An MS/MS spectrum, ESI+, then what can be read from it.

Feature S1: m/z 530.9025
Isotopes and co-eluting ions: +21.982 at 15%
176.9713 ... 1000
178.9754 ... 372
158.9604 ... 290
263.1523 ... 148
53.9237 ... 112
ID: Reads as inorganic or metal-containing ion. Confidence 0.65. Eluted at 18.8 min. Collision energy 40.

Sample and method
MS platform: Thermo Q Exactive HF-X Orbitrap
Run type: pooled QC
Method: data-dependent MS/MS, positive mode
This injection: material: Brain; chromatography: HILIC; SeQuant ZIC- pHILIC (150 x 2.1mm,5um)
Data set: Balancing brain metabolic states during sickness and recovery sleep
